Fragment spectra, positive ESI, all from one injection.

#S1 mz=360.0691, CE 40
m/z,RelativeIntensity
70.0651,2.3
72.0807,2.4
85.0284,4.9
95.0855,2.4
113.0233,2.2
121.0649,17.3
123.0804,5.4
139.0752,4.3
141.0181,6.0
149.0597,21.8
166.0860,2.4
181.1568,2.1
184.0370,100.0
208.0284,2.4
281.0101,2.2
Losses from the precursor: C6H8O6 to 184.0370. Tentative formulas, best first: C10H19NO11P+, score 0.59; C15H15NNaO8+, score 0.33. If C10H19NO11P+: fragment formulas: 184.0370 C4H11NO5P+, 149.0597 C9H9O2+, 141.0181 C6H5O4+, 139.0752 C8H11O2+, 123.0804 C8H11O+, 121.0649 C8H9O+, 85.0284 C4H5O2+. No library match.

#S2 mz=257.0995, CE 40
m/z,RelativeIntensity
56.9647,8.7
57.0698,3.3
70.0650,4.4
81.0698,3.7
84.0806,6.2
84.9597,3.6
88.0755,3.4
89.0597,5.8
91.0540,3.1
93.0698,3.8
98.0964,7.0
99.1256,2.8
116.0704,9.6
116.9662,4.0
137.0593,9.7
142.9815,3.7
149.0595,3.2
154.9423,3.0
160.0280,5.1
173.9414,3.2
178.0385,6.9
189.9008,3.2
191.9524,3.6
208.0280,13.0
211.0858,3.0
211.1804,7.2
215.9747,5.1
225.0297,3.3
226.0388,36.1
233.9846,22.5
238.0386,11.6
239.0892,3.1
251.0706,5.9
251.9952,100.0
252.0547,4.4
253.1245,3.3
By mass alone: 116.0704 C5H10NO2+, 98.0964 C6H12N+, 89.0597 C4H9O2+, 84.0806 C5H10N+. Formula: undetermined. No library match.

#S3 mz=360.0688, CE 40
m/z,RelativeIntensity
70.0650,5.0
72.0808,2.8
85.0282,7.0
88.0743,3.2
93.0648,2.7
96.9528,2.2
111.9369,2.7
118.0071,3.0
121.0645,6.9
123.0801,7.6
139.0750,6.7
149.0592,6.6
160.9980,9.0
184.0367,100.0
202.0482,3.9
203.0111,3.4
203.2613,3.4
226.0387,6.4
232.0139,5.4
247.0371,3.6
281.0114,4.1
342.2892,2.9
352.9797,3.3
Losses from the precursor: C6H8O6 to 184.0367. By mass alone: 85.0282 C4H5O2+. Formula: undetermined. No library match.

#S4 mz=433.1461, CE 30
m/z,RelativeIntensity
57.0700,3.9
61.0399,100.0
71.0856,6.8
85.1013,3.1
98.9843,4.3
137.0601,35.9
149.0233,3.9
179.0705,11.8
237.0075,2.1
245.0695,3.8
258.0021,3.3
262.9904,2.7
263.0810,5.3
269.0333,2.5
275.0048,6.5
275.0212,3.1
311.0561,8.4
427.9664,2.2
By mass alone: 137.0601 C8H9O2+, 71.0856 C5H11+. Formula: undetermined. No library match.

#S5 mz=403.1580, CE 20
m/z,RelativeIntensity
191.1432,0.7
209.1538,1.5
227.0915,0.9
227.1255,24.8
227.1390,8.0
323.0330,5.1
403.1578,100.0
Ion C16H28NaO10+, likely [M+Na]+ of C16H28O10; structure open.
Peak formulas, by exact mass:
403.1578 precursor
227.1255 C10H20NaO4+ (C6H8O6 lost)
209.1538 C13H21O2+ (C3H7NaO8 lost)

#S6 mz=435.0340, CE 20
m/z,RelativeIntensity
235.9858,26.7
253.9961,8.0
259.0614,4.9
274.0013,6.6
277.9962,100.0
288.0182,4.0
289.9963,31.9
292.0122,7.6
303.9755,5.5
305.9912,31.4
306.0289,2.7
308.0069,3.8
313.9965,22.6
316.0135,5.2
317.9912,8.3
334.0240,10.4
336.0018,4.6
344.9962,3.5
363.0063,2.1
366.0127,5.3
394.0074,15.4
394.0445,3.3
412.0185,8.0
Losses from the precursor: C5H7NO3 to 305.9912. Tentative formulas, best first: C16H12N4O9P+, score 0.16. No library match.

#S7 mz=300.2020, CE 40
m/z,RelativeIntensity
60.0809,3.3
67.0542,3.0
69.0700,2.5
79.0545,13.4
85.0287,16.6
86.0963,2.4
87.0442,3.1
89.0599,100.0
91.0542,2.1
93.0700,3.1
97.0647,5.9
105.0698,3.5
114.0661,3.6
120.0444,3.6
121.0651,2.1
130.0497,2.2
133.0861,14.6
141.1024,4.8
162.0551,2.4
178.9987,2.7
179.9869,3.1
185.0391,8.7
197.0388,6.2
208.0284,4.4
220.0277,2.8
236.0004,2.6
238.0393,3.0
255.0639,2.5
Tentatively Hexaethylene glycol, OCCOCCOCCOCCOCCOCCO (C12H26O7, [M+NH4]+).
Chance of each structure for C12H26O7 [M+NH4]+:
Hexaethylene glycol, OCCOCCOCCOCCOCCOCCO, p=0.56
none of these, p=0.44
Peak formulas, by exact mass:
133.0861 C6H13O3+ (C6H17NO4 lost)
97.0647 C6H9O+
89.0599 C4H9O2+
85.0287 C4H5O2+
79.0545 C6H7+

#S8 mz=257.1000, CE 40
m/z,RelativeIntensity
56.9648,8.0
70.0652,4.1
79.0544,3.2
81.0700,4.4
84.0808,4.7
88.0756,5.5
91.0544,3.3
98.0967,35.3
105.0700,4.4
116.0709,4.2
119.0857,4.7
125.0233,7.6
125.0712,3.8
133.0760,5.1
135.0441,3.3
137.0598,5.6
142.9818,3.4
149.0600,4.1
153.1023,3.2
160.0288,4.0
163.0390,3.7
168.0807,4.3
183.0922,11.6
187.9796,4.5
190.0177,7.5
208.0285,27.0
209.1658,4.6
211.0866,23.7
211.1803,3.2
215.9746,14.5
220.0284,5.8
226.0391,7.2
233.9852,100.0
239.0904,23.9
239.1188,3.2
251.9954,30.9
Losses from the precursor: H2O to 239.0904. By mass alone: 133.0760 C8H9N2+, 125.0233 C6H5O3+, 98.0967 C6H12N+, 88.0756 C4H10NO+. Formula: undetermined. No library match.

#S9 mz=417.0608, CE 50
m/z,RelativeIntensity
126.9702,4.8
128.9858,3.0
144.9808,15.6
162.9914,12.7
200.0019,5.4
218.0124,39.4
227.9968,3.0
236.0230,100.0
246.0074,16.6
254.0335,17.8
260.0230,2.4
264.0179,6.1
Tentative formulas, best first: C15H17N2O10S+, score 0.15. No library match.

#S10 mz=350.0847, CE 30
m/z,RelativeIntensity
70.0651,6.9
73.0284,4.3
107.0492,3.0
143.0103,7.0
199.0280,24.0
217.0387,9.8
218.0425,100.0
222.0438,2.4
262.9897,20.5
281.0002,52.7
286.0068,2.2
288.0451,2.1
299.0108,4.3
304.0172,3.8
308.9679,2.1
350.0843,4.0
Losses from the precursor: C5H8O4 to 218.0425. By mass alone: 70.0651 C4H8N+. Formula: undetermined. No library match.

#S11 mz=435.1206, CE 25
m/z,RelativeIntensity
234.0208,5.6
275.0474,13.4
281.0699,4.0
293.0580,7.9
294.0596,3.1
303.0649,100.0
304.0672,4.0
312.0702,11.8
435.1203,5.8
Formula: undetermined. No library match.

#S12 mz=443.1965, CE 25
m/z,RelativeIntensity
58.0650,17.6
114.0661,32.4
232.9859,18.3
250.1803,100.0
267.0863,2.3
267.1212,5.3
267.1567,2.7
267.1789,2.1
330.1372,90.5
By mass alone: 114.0661 C4H8N3O+, 58.0650 C3H8N+. Tentative formulas, best first: C19H31N4O6S+, score 0.18. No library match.

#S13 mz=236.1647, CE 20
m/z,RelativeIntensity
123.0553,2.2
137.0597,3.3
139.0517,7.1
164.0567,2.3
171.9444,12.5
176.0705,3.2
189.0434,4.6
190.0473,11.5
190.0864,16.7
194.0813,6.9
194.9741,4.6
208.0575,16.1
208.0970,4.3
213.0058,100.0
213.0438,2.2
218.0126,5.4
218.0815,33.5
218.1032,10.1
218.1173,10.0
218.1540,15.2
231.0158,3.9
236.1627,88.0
Tentative composition C14H22NO2+. This scan alone may not settle the call.

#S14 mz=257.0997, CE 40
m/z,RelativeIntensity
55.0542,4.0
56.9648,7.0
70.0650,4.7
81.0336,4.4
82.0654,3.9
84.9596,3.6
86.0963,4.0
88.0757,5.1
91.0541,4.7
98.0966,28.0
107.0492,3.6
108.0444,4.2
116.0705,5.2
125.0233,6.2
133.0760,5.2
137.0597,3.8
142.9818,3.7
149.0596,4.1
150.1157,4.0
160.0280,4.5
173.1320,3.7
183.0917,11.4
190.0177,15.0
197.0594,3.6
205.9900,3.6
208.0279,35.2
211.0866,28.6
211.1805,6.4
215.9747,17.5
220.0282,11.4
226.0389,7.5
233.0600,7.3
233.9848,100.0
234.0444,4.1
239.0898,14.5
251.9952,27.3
Losses from the precursor: H2O to 239.0898. By mass alone: 133.0760 C8H9N2+, 116.0705 C5H10NO2+, 98.0966 C6H12N+, 88.0757 C4H10NO+. Formula: undetermined. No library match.

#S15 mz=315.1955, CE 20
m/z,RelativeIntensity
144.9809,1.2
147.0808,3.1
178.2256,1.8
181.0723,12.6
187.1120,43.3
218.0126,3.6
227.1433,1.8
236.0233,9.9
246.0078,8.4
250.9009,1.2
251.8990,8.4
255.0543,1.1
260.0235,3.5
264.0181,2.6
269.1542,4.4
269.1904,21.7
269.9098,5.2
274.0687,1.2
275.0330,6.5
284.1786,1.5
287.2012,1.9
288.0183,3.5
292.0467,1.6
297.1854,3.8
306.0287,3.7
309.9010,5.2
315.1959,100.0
Ion C20H27O3+, likely [M+H]+ of C20H26O3; structure open. This scan alone may not settle the call.
Chance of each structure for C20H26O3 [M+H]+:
CC(C)c1ccc2c(c1)C(=O)CC1C(C)(C(=O)O)CCCC21C, p=0.28
CC(C)c1ccc2c(c1)C(=O)CC1C(C)(OC=O)CCCC21C, p=0.06
CCc1c(C)ccc2c1C(=O)CC1C(C)(C(=O)O)CCCC21C, p=0.03
none of these, p=0.63
Peak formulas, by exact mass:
315.1959 precursor
297.1854 C20H25O2+ (H2O lost)
287.2012 C19H27O2+ (CO lost)
269.1904 C19H25O+ (CH2O2 lost)
269.1542 C18H21O2+ (C2H6O lost)
227.1433 C16H19O+ (C4H8O2 lost)
187.1120 C13H15O+ (C7H12O2 lost)
147.0808 C10H11O+ (C10H16O2 lost)

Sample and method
Study organism: Homo sapiens
Project: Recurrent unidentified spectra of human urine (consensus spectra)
